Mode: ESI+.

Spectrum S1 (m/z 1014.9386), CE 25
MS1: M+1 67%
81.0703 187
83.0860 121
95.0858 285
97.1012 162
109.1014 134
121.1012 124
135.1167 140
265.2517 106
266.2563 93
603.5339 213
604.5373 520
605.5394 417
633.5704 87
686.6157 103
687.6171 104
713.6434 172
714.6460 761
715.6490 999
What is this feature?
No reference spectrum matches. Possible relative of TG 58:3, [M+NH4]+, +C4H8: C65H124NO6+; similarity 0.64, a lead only. No confident formula. Low-mass fragments fit 135.1167 C10H15+, 121.1012 C9H13+, 109.1014 C8H13+, 97.1012 C7H13+, 95.0858 C7H11+, 83.0860 C6H11+, 81.0703 C6H9+. Retention time: 18.3 min.

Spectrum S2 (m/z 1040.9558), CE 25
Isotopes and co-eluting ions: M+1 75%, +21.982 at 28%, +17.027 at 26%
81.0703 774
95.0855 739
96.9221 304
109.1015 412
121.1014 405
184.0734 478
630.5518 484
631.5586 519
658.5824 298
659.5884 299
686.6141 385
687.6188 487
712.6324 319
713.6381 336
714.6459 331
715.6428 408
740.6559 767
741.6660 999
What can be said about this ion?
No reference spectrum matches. No confident formula. Low-mass fragments fit 121.1014 C9H13+, 109.1015 C8H13+, 95.0855 C7H11+, 81.0703 C6H9+. Retention time: 18.3 min.

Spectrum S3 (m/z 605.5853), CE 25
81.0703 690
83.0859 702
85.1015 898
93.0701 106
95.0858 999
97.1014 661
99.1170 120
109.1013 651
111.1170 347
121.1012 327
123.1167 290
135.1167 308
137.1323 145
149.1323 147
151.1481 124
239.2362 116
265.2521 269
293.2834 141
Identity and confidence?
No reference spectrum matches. Tentative formulas, best first: C40H77O3+ 0.91. Top candidate: [M+H]+ of C40H76O3. Under C40H77O3+: assigned ions: 293.2834 C20H37O+, 265.2521 C18H33O+, 239.2362 C16H31O+, 151.1481 C11H19+, 149.1323 C11H17+, 137.1323 C10H17+, 135.1167 C10H15+, 123.1167 C9H15+, 121.1012 C9H13+, 111.1170 C8H15+, 109.1013 C8H13+, 99.1170 C7H15+, 97.1014 C7H13+, 95.0858 C7H11+, 93.0701 C7H9+, 85.1015 C6H13+, 83.0859 C6H11+, 81.0703 C6H9+. The spectrum may be mixed. Retention time: 18.3 min.

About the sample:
Source: Homo sapiens
Acquired on: ABI Sciex 6600 TripleTOF
Study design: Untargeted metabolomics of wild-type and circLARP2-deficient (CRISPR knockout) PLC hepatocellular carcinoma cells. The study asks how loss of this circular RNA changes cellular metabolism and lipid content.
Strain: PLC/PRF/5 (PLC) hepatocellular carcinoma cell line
Material: Cultured cells
Genotype: wild type
This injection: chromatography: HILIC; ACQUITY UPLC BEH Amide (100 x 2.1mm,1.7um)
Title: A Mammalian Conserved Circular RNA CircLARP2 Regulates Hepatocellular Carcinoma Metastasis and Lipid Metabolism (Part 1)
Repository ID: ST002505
